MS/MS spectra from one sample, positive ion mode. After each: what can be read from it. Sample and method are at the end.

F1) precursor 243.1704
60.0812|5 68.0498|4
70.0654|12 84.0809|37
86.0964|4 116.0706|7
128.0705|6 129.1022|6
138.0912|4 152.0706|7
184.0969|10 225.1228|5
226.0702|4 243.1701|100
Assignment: Tentative composition C12H23N2O3+. It comes off at 20 s.
Peaks:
243.1701 = C12H23N2O3+ (precursor)
184.0969 = C9H14NO3+ loss of C3H9N
138.0912 = C8H12NO+ loss of C4H11NO2
129.1022 = C6H13N2O+ loss of C6H10O2
128.0705 = C6H10NO2+ loss of C6H13NO
116.0706 = C5H10NO2+ loss of C7H13NO
86.0964 = C5H12N+ loss of C7H11NO3
84.0809 = C5H10N+ loss of C7H13NO3
70.0654 = C4H8N+ loss of C8H15NO3
68.0498 = C4H6N+ loss of C8H17NO3
60.0812 = C3H10N+ loss of C9H13NO3

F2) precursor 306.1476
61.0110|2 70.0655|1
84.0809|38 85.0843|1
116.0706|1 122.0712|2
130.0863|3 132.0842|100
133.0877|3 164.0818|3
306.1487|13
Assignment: Candidate ion formulas, none certain: C12H24N3O4S+ (90% of fragment height). The first would be C12H23N3O4S as [M+H]+. Assuming C12H24N3O4S+: fragment formulas: 132.0842 C6H14NS+, 84.0809 C5H10N+. It comes off at 22 s.

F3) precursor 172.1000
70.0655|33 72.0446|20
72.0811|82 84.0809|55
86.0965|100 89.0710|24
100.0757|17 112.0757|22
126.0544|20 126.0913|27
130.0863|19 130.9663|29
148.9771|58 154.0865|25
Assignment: Not annotated. It comes off at 28 s.

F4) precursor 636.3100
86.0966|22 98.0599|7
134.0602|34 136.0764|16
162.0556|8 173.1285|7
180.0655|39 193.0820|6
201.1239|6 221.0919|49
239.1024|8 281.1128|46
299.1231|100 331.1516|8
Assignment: Fragments with one fitting formula: 173.1285 C8H17N2O2+, 136.0764 C8H10NO+, 98.0599 C5H8NO+, 86.0966 C5H12N+. Commonly read as 136.0764 (tyrosine immonium), 86.0966 (leucine or isoleucine immonium), though other structures fit. It comes off at 29 s.

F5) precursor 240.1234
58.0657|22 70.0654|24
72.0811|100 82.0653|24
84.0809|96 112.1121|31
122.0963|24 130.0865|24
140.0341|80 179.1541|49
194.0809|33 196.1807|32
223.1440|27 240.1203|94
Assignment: Mass differences fit C2H6O to 194.0809. Candidate ion formulas, none certain: C12H18NO4+ (80% of fragment height). The first would be C12H17NO4 as [M+H]+. Assuming C12H18NO4+: main product ions: 194.0809 C10H12NO3+, 140.0341 C6H6NO3+, 130.0865 C6H12NO2+, 122.0963 C8H12N+, 112.1121 C7H14N+, 84.0809 C5H10N+, 82.0653 C5H8N+, 72.0811 C4H10N+, 70.0654 C4H8N+, 58.0657 C3H8N+. It comes off at 30 s.

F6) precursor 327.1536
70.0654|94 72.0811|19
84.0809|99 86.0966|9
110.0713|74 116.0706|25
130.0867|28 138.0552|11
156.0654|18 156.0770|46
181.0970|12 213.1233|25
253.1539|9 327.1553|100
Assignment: Mass differences fit C6H10O4 to 181.0970. Fragments with one fitting formula: 156.0654 C7H10NO3+, 138.0552 C7H8NO2+, 130.0867 C6H12NO2+, 116.0706 C5H10NO2+, 110.0713 C5H8N3+, 86.0966 C5H12N+, 84.0809 C5H10N+, 72.0811 C4H10N+, 70.0654 C4H8N+. Commonly read as 110.0713 (histidine immonium), 84.0809 (lysine or pipecolate immonium), 70.0654 (proline immonium), though other structures fit. It comes off at 32 s.

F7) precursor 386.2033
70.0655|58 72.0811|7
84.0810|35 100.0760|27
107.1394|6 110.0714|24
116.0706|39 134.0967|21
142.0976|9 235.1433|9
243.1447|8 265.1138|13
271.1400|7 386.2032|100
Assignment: Fragments with one fitting formula: 142.0976 C6H12N3O+, 134.0967 C9H12N+, 116.0706 C5H10NO2+, 110.0714 C5H8N3+, 100.0760 C5H10NO+, 84.0810 C5H10N+, 72.0811 C4H10N+, 70.0655 C4H8N+. Commonly read as 110.0714 (histidine immonium), 84.0810 (lysine or pipecolate immonium), 70.0655 (proline immonium), though other structures fit. Candidate ion formulas, none certain: C16H28N5O6+ (92% of fragment height). It comes off at 36 s.

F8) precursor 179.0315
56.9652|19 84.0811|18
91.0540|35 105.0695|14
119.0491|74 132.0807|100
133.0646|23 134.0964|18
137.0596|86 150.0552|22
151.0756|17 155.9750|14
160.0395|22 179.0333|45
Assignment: No annotation. It comes off at 36 s.

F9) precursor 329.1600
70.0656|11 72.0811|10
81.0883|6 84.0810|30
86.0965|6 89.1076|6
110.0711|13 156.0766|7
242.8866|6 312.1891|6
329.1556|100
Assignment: Candidate ion formulas, none certain: C17H21N4O3+ (76% of fragment height). The first would be C17H20N4O3 as [M+H]+. Assuming C17H21N4O3+: peaks explained: 156.0766 C6H10N3O2+, 110.0711 C5H8N3+, 89.1076 C4H13N2+, 86.0965 C5H12N+, 84.0810 C5H10N+, 72.0811 C4H10N+, 70.0656 C4H8N+. It comes off at 42 s.

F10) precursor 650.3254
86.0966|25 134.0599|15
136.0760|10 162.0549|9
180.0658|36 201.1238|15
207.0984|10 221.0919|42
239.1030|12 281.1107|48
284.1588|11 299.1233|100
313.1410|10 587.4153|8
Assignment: Fragments with one fitting formula: 136.0760 C8H10NO+, 86.0966 C5H12N+. Commonly read as 86.0966 (leucine or isoleucine immonium), though other structures fit. It comes off at 44 s.

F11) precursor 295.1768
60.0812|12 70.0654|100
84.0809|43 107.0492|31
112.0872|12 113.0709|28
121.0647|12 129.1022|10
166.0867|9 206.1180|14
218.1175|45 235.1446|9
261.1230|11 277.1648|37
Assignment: Candidate ion formulas, none certain: C14H23N4O3+ (83% of fragment height). The first would be C14H22N4O3 as [M+H]+. Assuming C14H23N4O3+: assigned ions: 277.1648 C14H21N4O2+, 235.1446 C13H19N2O2+, 218.1175 C13H16NO2+, 206.1180 C12H16NO2+, 166.0867 C9H12NO2+, 129.1022 C6H13N2O+, 121.0647 C8H9O+, 113.0709 C5H9N2O+, 112.0872 C5H10N3+, 107.0492 C7H7O+, 84.0809 C5H10N+, 70.0654 C4H8N+, 60.0812 C3H10N+. It comes off at 45 s.

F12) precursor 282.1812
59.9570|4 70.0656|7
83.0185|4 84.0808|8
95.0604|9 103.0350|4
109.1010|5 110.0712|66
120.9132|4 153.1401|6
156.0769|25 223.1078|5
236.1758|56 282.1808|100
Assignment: [M+H]+ of C14H23N3O3; probably 3-(1H-imidazol-5-yl)-2-(octanoylamino)propanoic acid, CCCCCCCC(=O)NC(Cc1cnc[nH]1)C(=O)O or a near isomer. It comes off at 46 s.
Structure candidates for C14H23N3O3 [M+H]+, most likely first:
21% 3-(1H-imidazol-5-yl)-2-(octanoylamino)propanoic acid, CCCCCCCC(=O)NC(Cc1cnc[nH]1)C(=O)O
79% not listed
Peaks:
282.1808 = C14H24N3O3+ (precursor)
236.1758 = C13H22N3O+ loss of CH2O2
223.1078 = C11H15N2O3+ loss of C3H9N
156.0769 = C6H10N3O2+ loss of C8H14O
110.0712 = C5H8N3+ loss of C9H16O3
109.1010 = C8H13+ loss of C6H11N3O3
95.0604 = C5H7N2+ loss of C9H17NO3
84.0808 = C5H10N+ loss of C9H14N2O3
70.0656 = C4H8N+

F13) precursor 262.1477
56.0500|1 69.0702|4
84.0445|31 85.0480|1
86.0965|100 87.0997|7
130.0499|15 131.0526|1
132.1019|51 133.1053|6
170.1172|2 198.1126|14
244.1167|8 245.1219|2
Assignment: [M+H]+ of C11H20N2O5; a weak lead is gamma-Glutamylleucine, CC(C)CC(NC(=O)CCC(N)C(=O)O)C(=O)O or something close to it. The selected precursor is its M+1 isotope peak. It comes off at 54 s.

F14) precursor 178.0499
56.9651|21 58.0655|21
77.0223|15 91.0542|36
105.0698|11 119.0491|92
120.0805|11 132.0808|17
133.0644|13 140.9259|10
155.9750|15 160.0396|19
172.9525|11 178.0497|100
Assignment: Composition C9H8NO3+; not identified further. A better scan would help confirm this. It comes off at 61 s.

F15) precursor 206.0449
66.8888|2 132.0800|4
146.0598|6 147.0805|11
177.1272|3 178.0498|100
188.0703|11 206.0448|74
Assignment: Likely xanthurenic acid, O=C(O)c1cc(O)c2cccc(O)c2n1 (C10H7NO4, [M+H]+). It comes off at 68 s.
Structure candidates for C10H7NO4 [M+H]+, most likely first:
72% xanthurenic acid, O=C(O)c1cc(O)c2cccc(O)c2n1
28% not listed
Peaks:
206.0448 = C10H8NO4+ (precursor)
178.0498 = C9H8NO3+ loss of CO

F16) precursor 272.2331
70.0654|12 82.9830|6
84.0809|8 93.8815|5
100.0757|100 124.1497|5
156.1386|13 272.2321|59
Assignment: Tentative composition C14H30N3O2+. It comes off at 73 s.
Peaks:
272.2321 = C14H30N3O2+ (precursor)
156.1386 = C9H18NO+ loss of C5H12N2O
100.0757 = C5H10NO+ loss of C9H20N2O
84.0809 = C5H10N+ loss of C9H20N2O2
70.0654 = C4H8N+

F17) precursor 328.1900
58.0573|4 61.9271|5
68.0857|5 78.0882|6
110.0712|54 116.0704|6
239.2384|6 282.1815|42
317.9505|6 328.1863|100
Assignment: Fragments with one fitting formula: 116.0704 C5H10NO2+, 110.0712 C5H8N3+. Commonly read as 110.0712 (histidine immonium), though other structures fit. It comes off at 74 s.

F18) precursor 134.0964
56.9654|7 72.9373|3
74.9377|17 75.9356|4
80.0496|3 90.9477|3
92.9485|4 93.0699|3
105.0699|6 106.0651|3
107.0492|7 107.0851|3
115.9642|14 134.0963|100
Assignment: Composition C9H12N+; not identified further. May be an in-source fragment. It comes off at 86 s.

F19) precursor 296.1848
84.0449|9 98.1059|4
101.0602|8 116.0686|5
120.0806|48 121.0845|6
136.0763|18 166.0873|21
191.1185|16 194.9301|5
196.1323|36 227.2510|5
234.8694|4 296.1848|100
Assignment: C16H26NO4+; most likely C16H25NO4 as [M+H]+. No structure assigned. A better scan would help confirm this. It comes off at 90 s.
Peaks:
296.1848 = C16H26NO4+ (precursor)
196.1323 = C11H18NO2+ loss of C5H8O2
136.0763 = C8H10NO+ loss of C8H16O3
120.0806 = C8H10N+ loss of C8H16O4
101.0602 = C5H9O2+ loss of C11H17NO2
84.0449 = C4H6NO+

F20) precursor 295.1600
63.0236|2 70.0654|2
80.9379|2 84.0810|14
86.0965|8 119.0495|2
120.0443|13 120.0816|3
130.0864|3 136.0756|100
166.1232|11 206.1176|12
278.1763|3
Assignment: Fragments with one fitting formula: 166.1232 C10H16NO+, 136.0756 C8H10NO+, 86.0965 C5H12N+, 84.0810 C5H10N+. Commonly read as 136.0756 (tyrosine immonium), though other structures fit. It comes off at 117 s.

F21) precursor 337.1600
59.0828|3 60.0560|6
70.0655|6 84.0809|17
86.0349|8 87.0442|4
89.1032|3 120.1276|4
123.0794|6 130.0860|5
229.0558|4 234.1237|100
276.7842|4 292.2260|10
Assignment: Fragments with one fitting formula: 84.0809 C5H10N+, 70.0655 C4H8N+. Commonly read as 84.0809 (lysine or pipecolate immonium), though other structures fit. It comes off at 119 s.

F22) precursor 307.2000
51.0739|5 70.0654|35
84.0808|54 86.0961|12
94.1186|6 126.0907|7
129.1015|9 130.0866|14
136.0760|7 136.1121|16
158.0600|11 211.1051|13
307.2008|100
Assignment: Tentative composition C17H27N2O3+. The call may need more than this one scan. It comes off at 122 s.
Peaks:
307.2008 = C17H27N2O3+ (precursor)
158.0600 = C10H8NO+ loss of C7H19NO2
136.1121 = C9H14N+ loss of C8H13NO3
136.0760 = C8H10NO+ loss of C9H17NO2
130.0866 = C6H12NO2+ loss of C11H15NO
129.1015 = C6H13N2O+ loss of C11H14O2
126.0907 = C7H12NO+ loss of C10H15NO2
86.0961 = C5H12N+
84.0808 = C5H10N+
70.0654 = C4H8N+

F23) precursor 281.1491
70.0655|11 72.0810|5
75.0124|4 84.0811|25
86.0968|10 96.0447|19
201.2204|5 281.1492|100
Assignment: Tentative composition C14H21N2O4+. It comes off at 129 s.
Structure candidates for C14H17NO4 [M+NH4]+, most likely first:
11% 4-(2-oxo-2-piperidin-1-ylethoxy)benzoic acid, O=C(O)c1ccc(OCC(=O)N2CCCCC2)cc1
89% not listed
Peaks:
281.1492 = C14H21N2O4+ (precursor)
96.0447 = C5H6NO+ loss of C9H15NO3
86.0968 = C5H12N+ loss of C9H9NO4
84.0811 = C5H10N+ loss of C9H11NO4
72.0810 = C4H10N+
70.0655 = C4H8N+

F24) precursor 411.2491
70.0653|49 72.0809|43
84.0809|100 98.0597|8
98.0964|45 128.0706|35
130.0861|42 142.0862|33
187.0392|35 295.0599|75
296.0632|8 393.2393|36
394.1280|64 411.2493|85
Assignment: Mass differences fit H2O to 393.2393. Fragments with one fitting formula: 142.0862 C7H12NO2+, 128.0706 C6H10NO2+, 98.0964 C6H12N+, 84.0809 C5H10N+, 72.0809 C4H10N+, 70.0653 C4H8N+. Commonly read as 84.0809 (lysine or pipecolate immonium), 70.0653 (proline immonium), though other structures fit. It comes off at 132 s.

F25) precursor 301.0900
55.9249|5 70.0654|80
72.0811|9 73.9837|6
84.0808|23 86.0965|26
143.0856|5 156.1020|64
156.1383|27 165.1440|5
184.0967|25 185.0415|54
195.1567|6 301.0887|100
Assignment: Fragments with one fitting formula: 143.0856 C11H11+, 86.0965 C5H12N+, 84.0808 C5H10N+, 72.0811 C4H10N+, 70.0654 C4H8N+. Commonly read as 86.0965 (leucine or isoleucine immonium), 84.0808 (lysine or pipecolate immonium), 70.0654 (proline immonium), though other structures fit. It comes off at 134 s.

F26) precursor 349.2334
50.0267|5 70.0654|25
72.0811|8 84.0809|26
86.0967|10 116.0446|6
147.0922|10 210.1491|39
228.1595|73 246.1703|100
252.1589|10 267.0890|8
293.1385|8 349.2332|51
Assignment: Fragments with one fitting formula: 147.0922 C9H11N2+, 86.0967 C5H12N+, 84.0809 C5H10N+, 72.0811 C4H10N+, 70.0654 C4H8N+. Commonly read as 84.0809 (lysine or pipecolate immonium), 70.0654 (proline immonium), though other structures fit. Candidate ion formulas, none certain: C16H33N2O6+ (69% of fragment height). It comes off at 134 s.

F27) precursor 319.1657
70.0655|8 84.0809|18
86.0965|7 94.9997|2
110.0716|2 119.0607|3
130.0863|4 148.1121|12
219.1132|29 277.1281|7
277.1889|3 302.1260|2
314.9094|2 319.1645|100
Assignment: Tentative composition C17H23N2O4+. A better scan would help confirm this. It comes off at 136 s.
Peaks:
319.1645 = C17H23N2O4+ (precursor)
219.1132 = C12H15N2O2+ loss of C5H8O2
148.1121 = C10H14N+ loss of C7H9NO4
130.0863 = C6H12NO2+ loss of C11H11NO2
119.0607 = C7H7N2+
86.0965 = C5H12N+
84.0809 = C5H10N+
70.0655 = C4H8N+

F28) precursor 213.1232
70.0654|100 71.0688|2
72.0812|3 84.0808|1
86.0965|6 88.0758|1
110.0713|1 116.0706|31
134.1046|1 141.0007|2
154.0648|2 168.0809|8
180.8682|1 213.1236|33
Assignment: [M+H]+ of C10H16N2O3; a weak lead is Pro-Pro, O=C(O)C1CCCN1C(=O)C1CCCN1 or something close to it. It comes off at 137 s.
Structure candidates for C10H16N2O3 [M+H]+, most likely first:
51% Pro-Pro, O=C(O)C1CCCN1C(=O)C1CCCN1
49% not listed
Peaks:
213.1236 = C10H17N2O3+ (precursor)
116.0706 = C5H10NO2+ loss of C5H7NO
86.0965 = C5H12N+ loss of C5H5NO3
70.0654 = C4H8N+ loss of C6H9NO3

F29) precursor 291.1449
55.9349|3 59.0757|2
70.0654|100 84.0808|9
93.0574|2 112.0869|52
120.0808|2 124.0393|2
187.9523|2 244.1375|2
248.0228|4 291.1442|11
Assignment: Candidate ion formulas, none certain: C14H19N4O3+ (76% of fragment height). The first would be C14H18N4O3 as [M+H]+. Assuming C14H19N4O3+: assigned ions: 112.0869 C5H10N3+, 84.0808 C5H10N+, 70.0654 C4H8N+. It comes off at 143 s.

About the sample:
Organism or sample type: Mus musculus
Mass spectrometer: Q Exactive
Study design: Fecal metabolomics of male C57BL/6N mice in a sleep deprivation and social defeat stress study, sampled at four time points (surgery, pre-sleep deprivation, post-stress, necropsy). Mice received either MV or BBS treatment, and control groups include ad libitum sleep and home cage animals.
Run details: latitude and longitude as deposited: 42.06 N, 87.67 W; treatment: MV; method: C18 reverse phase, positive mode, Q Exactive; sleep: ad libitum; strain: C57BL/6N; material: stool; time: necropsy; extract: methanol-water (1:1)
Title: ONR Primary - Stool
Keywords: sleep, GNPS, ONR, Stool, Metabolomics
MassIVE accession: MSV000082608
